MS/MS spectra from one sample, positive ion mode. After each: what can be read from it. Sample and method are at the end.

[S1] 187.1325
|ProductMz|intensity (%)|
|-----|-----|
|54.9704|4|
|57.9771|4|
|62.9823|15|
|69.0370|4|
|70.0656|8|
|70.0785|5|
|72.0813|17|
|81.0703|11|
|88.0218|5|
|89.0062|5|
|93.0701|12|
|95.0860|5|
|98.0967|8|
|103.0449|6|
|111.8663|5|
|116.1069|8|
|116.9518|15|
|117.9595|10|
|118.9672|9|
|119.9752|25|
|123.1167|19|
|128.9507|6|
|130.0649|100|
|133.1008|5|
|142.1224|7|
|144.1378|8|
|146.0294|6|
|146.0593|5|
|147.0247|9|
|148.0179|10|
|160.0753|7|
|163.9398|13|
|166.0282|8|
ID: Ion formula C10H19O3+; adduct and structure open. A better scan would help confirm this. Some main peaks are unassigned, so the spectrum may be mixed. Observed at 3.4 min.

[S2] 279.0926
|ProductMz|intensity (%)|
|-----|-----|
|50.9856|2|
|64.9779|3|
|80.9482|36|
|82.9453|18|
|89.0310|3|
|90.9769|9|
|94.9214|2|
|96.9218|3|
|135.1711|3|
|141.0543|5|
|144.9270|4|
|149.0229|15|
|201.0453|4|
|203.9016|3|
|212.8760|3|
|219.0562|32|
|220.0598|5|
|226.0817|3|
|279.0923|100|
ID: Ion formula C18H16OP+; adduct and structure open. A better scan would help confirm this. Some main peaks are unassigned, so the spectrum may be mixed. Observed at 3.4 min.

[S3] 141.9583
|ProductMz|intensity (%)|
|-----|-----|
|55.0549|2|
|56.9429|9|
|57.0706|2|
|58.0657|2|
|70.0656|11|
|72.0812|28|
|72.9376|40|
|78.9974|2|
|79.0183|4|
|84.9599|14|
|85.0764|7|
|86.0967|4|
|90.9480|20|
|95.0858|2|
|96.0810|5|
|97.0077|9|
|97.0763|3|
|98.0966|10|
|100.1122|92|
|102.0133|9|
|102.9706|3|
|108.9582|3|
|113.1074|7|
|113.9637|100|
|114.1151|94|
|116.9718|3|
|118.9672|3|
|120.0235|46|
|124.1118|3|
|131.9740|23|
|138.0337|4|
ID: Reads as inorganic or metal-containing ion. Observed at 3.4 min.

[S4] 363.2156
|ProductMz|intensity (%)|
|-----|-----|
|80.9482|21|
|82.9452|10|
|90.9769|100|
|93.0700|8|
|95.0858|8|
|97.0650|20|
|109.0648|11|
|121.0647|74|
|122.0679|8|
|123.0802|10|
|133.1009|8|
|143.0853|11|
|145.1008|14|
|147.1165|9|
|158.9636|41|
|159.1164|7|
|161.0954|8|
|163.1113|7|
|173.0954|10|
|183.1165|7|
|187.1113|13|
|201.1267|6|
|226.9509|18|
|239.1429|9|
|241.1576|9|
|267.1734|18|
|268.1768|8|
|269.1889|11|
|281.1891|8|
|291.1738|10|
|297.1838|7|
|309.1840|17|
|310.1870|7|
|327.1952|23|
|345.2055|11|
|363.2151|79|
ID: Tentatively Hydrocortisone, CC12CCC(=O)C=C1CCC1C2C(O)CC2(C)C1CCC2(O)C(=O)CO (C21H30O5, [M+H]+). Likely class: Steroids and steroid derivatives. Observed at 3.4 min.
Peak formulas, by exact mass: 93.0700 C7H9+ | 95.0858 C7H11+ | 97.0650 C6H9O+ | 109.0648 C7H9O+ | 121.0647 C8H9O+ | 123.0802 C8H11O+ | 133.1009 C10H13+ | 143.0853 C11H11+ | 145.1008 C11H13+ | 147.1165 C11H15+ | 159.1164 C12H15+ | 161.0954 C11H13O+ | 163.1113 C11H15O+ | 173.0954 C12H13O+ | 183.1165 C14H15+ | 187.1113 C13H15O+ | 201.1267 C14H17O+ | 241.1576 C17H21O+ | 267.1734 C19H23O+ | 269.1889 C19H25O+ | 281.1891 C20H25O+ | 291.1738 C21H23O+ | 297.1838 C20H25O2+ | 309.1840 C21H25O2+ | 327.1952 C21H27O3+ | 345.2055 C21H29O4+ | 363.2151 precursor
Structure candidates for C21H30O5 [M+H]+, most likely first: 0.61 Hydrocortisone, CC12CCC(=O)C=C1CCC1C2C(O)CC2(C)C1CCC2(O)C(=O)CO | 0.05 CC12CCC(=O)C=C1CCC1(O)C2CCC2(C)C1CCC2(O)C(=O)CO | 0.05 18-hydroxycorticosterone, CC12CCC(=O)C=C1CCC1C2C(O)CC2(CO)C(C(=O)CO)CCC12 | 0.03 CC12CCC(=O)C=C1CCC1C2C(O)CC2(C)C1CCC21OC1(O)CO | 0.03 CC12CCC(=O)C=C1CCC1C3CCC(O)(C(=O)CO)C3(C)CCC12O | 0.23 none of these

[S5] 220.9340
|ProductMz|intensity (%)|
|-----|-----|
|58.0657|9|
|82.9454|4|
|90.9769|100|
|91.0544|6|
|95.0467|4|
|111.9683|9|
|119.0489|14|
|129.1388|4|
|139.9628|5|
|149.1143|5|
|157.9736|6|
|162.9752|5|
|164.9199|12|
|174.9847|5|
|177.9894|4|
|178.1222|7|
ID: Reads as inorganic or metal-containing ion. Observed at 3.5 min.

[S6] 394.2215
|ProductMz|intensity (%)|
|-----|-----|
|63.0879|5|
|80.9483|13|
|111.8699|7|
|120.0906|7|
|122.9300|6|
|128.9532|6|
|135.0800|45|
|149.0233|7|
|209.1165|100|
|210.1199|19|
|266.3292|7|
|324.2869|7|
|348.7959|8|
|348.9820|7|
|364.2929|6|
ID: [M+NH4]+ of C21H28O6, probably Bisphenol A bis(2,3-dihydroxypropyl) ether, CC(C)(c1ccc(OCC(O)CO)cc1)c1ccc(OCC(O)CO)cc1. Likely class: Benzene and substituted derivatives. A better scan would help confirm this. Observed at 3.5 min.
Peak formulas, by exact mass: 135.0800 C9H11O+ | 149.0233 C8H5O3+ | 209.1165 C12H17O3+
Structure candidates for C21H28O6 [M+NH4]+, most likely first: 0.87 Bisphenol A bis(2,3-dihydroxypropyl) ether, CC(C)(c1ccc(OCC(O)CO)cc1)c1ccc(OCC(O)CO)cc1 | 0.13 none of these

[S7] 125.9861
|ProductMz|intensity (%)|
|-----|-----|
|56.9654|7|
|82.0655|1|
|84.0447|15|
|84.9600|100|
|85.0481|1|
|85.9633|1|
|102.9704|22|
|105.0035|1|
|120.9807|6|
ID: Reads as calcium adduct ion (CaC3H4NO2+). Observed at 3.6 min.

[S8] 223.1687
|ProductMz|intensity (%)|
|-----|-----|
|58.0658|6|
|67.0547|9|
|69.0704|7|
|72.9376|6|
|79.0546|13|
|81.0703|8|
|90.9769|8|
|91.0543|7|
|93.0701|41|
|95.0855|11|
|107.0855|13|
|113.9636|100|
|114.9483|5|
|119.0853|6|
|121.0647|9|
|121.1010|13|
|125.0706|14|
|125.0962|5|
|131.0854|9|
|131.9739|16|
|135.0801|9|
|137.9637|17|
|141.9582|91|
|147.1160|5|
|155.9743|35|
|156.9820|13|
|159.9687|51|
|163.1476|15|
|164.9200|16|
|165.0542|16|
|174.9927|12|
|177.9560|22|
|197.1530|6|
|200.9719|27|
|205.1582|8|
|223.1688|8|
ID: C14H23O2+; most likely C14H22O2 as [M+H]+. No structure assigned. Some main peaks are unassigned, so the spectrum may be mixed. Observed at 3.6 min.

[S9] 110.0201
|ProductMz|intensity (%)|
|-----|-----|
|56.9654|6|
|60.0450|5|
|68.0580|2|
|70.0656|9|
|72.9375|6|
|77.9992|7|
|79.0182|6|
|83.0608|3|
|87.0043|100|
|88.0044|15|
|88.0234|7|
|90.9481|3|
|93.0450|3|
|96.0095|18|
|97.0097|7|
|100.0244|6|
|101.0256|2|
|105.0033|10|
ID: Reads as magnesium adduct ion (MgC2H4N3O+). Observed at 3.6 min.

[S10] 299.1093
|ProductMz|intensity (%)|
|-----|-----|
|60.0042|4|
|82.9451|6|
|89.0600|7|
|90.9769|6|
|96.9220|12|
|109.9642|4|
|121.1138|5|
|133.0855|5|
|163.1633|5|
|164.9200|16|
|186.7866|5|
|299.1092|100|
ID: Ion formula C12H20NaO7+; adduct and structure open. This ion alone may not settle the call. Observed at 3.6 min.

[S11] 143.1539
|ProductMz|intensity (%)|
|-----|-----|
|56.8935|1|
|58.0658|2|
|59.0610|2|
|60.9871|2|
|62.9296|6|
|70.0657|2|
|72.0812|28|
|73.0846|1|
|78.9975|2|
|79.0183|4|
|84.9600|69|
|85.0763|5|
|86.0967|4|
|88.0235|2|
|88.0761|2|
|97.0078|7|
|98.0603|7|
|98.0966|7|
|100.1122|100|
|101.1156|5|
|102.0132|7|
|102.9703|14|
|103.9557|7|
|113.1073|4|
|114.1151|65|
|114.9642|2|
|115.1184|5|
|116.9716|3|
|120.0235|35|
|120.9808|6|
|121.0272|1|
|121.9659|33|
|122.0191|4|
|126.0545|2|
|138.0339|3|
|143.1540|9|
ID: C8H19N2+; most likely C8H18N2 as [M+H]+. No structure assigned. Observed at 3.6 min.
Peak formulas, by exact mass: 72.0812 C4H10N+ | 85.0763 C4H9N2+ | 98.0966 C6H12N+ | 100.1122 C6H14N+ | 143.1540 precursor

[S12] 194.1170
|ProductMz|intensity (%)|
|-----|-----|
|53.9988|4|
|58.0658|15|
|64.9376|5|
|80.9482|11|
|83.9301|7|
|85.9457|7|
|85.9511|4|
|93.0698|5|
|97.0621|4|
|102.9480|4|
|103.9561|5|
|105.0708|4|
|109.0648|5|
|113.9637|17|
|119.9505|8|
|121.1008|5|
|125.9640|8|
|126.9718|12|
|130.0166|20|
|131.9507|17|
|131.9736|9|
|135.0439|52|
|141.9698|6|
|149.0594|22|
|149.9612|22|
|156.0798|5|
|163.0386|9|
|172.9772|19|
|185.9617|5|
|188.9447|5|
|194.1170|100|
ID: C11H16NO2+; most likely C11H15NO2 as [M+H]+. No structure assigned. Observed at 3.6 min.

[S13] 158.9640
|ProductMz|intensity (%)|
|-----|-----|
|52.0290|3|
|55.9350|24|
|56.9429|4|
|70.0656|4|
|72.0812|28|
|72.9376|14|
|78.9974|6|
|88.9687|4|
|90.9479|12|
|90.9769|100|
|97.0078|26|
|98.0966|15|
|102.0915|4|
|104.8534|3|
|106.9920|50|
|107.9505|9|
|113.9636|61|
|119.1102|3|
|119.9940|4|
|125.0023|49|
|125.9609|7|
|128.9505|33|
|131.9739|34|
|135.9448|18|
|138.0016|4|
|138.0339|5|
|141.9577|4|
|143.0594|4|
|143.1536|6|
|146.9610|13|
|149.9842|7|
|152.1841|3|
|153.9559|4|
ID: Reads as inorganic or metal-containing ion. A better scan would help confirm this. Observed at 3.7 min.

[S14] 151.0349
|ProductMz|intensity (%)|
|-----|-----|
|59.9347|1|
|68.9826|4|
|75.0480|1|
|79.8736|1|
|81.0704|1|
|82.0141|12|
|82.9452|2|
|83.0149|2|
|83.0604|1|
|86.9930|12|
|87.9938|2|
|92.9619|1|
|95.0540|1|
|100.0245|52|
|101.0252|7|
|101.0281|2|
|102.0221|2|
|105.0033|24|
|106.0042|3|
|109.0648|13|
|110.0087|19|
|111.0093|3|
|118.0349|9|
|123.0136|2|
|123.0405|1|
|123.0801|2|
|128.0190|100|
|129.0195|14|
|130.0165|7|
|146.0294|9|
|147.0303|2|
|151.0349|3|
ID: Reads as magnesium adduct ion (MgC5H7N2O2+). Observed at 3.7 min.

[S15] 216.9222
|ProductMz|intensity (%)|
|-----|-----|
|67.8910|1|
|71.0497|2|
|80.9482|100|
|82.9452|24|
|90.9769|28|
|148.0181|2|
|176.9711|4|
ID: Reads as salt cluster ion (C2O2ClF3Na3+). Observed at 3.7 min.

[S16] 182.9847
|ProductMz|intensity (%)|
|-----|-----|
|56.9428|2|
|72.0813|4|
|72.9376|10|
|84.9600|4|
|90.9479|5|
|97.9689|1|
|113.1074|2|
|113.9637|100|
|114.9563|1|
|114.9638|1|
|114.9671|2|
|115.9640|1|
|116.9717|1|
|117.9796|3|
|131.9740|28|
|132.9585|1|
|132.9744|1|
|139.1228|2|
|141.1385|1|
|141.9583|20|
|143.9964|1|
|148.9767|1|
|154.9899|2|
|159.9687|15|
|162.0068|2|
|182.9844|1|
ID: Reads as inorganic or metal-containing ion. Observed at 3.7 min.

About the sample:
Source: Homo sapiens
Acquired on: Q Exactive
Study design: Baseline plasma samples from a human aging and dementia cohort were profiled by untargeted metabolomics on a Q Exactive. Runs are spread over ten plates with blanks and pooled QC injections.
Material: blood plasma
Project: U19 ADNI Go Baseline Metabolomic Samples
Keywords: plasma
